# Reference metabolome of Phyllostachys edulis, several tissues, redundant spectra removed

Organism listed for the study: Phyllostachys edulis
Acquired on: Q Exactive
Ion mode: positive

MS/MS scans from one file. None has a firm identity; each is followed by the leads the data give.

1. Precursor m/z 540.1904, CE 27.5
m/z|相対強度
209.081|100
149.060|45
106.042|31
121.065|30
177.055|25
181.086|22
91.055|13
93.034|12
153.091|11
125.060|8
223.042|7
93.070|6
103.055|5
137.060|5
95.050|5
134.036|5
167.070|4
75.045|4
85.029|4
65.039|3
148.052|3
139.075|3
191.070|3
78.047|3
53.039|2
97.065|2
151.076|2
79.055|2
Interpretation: Low-mass fragments fit 153.091 C9H13O2+, 125.060 C7H9O2+, 121.065 C8H9O+, 103.055 C8H7+, 93.070 C7H9+, 93.034 C6H5O+, 91.055 C7H7+. No confident formula. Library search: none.

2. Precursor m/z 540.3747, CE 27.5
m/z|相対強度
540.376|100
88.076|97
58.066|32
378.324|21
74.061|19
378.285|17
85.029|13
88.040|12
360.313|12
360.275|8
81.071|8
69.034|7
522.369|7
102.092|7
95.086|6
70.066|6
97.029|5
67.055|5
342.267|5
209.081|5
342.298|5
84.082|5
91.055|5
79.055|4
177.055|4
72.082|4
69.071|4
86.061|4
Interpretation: Low-mass fragments fit 102.092 C5H12NO+, 97.029 C5H5O2+, 95.086 C7H11+. No confident formula. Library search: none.

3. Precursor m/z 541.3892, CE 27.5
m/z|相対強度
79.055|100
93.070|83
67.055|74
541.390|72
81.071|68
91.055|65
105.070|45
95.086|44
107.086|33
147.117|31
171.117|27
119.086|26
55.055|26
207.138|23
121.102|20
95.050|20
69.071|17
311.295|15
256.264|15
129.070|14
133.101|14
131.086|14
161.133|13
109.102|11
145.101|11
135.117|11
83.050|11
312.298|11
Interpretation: Ion formula probably C34H53O5+.
Peak formulas, by exact mass: 55.055 C4H7+ | 67.055 C5H7+ | 69.071 C5H9+ | 79.055 C6H7+ | 81.071 C6H9+ | 83.050 C5H7O+ | 91.055 C7H7+ | 93.070 C7H9+ | 95.050 C6H7O+ | 95.086 C7H11+ | 105.070 C8H9+ | 107.086 C8H11+ | 109.102 C8H13+ | 119.086 C9H11+ | 121.102 C9H13+ | 129.070 C10H9+ | 131.086 C10H11+ | 133.101 C10H13+ | 135.117 C10H15+ | 145.101 C11H13+ | 147.117 C11H15+ | 161.133 C12H17+ | 171.117 C13H15+ | 207.138 C13H19O2+ | 311.295 C20H39O2+ | 541.390 precursor
